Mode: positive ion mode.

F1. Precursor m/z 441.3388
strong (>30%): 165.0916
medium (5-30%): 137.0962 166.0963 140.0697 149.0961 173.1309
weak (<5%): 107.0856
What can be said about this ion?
Best ion formula, uncertain: C29H45O3+. Estimated probability 0.60. Retention 10.4 min.
Candidates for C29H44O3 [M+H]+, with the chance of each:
13'-hydroxy-alpha-tocotrienol, CC(=CCCC(C)=CCCC(C)=CCCC1(C)CCc2c(C)c(O)c(C)c(C)c2O1)CO 42%
none of these 58%
Assigned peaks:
107.0856 = C8H11+
137.0962 = C9H13O+
149.0961 = C10H13O+
165.0916 = C10H13O2+
173.1309 = C13H17+

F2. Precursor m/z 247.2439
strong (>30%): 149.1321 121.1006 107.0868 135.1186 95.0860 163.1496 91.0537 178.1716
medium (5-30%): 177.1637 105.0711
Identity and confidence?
The ion is C18H31+. Retention 10.4 min.

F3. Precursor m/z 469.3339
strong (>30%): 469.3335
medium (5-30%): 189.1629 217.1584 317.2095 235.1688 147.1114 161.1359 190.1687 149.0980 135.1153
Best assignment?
The ion is C30H45O4+. This scan alone may not settle the call. Retention 10.4 min.

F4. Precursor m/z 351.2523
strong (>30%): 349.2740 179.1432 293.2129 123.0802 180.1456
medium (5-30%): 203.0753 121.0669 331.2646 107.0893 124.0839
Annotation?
Best ion formula, uncertain: C21H35O4+. Some main peaks are unassigned, so the spectrum may be mixed. Retention 10.5 min.

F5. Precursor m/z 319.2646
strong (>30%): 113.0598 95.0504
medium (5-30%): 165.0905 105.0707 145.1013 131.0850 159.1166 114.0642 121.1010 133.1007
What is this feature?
Ion C21H35O2+, likely [M+H]+ of C21H34O2; structure open. This scan alone may not settle the call. Estimated probability 0.74. Retention 10.5 min.
Assigned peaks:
105.0707 = C8H9+
113.0598 = C6H9O2+
121.1010 = C9H13+
131.0850 = C10H11+
133.1007 = C10H13+
145.1013 = C11H13+
159.1166 = C12H15+
165.0905 = C10H13O2+

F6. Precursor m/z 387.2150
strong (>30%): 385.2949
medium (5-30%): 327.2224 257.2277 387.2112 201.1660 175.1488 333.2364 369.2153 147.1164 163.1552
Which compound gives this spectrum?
Fragments with one fitting formula: 163.1552 C6H19N4O+, 147.1164 C11H15+. Formula: undetermined. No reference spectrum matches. Retention 10.6 min.

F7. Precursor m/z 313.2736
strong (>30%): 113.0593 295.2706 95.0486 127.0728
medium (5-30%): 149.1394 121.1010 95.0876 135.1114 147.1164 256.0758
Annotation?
Best ion formula, uncertain: C19H37O3+. Some main peaks are unassigned, so the spectrum may be mixed. Retention 11.0 min.

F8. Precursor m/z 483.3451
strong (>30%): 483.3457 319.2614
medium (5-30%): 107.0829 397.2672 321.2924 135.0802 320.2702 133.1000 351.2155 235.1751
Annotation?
Precursor loses C6H10O5 to 321.2924. Formula: undetermined. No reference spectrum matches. Retention 11.0 min.

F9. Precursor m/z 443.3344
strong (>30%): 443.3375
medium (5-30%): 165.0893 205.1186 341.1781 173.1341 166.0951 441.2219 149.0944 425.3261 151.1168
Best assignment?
Formula: undetermined. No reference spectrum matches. Retention 11.2 min.

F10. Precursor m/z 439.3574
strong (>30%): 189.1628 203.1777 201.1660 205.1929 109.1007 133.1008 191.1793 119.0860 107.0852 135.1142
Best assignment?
The ion is C30H47O2+. Some main peaks are unassigned, so the spectrum may be mixed. Retention 11.3 min.

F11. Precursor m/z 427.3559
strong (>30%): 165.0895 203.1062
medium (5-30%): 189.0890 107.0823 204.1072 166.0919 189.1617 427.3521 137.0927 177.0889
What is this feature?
Best ion formula, uncertain: C29H47O2+. Estimated probability 0.88. Retention 11.3 min.
Assigned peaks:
165.0895 = C10H13O2+
189.0890 = C12H13O2+
189.1617 = C14H21+
203.1062 = C13H15O2+
427.3521 = C29H47O2+ (precursor)

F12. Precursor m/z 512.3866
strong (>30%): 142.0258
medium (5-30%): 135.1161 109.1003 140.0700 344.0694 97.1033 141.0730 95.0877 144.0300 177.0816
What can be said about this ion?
Best ion formula, uncertain: C29H55NO4P+. This scan alone may not settle the call. Retention 11.4 min.

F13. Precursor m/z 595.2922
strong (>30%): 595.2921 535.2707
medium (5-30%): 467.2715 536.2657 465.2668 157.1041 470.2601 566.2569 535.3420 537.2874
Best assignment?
Precursor loses C2H4O2 to 535.2707. Formula: undetermined. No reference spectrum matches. Retention 11.6 min.

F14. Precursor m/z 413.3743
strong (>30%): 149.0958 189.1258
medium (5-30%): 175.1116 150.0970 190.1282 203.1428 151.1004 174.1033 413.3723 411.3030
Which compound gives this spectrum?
Best ion formula, uncertain: C29H49O+. This scan alone may not settle the call. Estimated probability 0.72. Retention 11.8 min.
Assigned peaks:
149.0958 = C10H13O+
175.1116 = C12H15O+
189.1258 = C13H17O+
203.1428 = C14H19O+
413.3723 = C29H49O+ (precursor)

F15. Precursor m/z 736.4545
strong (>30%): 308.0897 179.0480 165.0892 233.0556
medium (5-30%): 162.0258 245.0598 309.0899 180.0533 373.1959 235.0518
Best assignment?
Best ion formula, uncertain: C39H66N3O8S+. This scan alone may not settle the call. Estimated probability 0.69. Retention 11.9 min.
Assigned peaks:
233.0556 = C11H9N2O4+

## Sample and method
The study covers: Homo sapiens, Rattus norvegicus
Mass spectrometer: maXis
Preparation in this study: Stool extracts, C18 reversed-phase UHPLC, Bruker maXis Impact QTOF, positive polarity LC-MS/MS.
Material: stool
Method: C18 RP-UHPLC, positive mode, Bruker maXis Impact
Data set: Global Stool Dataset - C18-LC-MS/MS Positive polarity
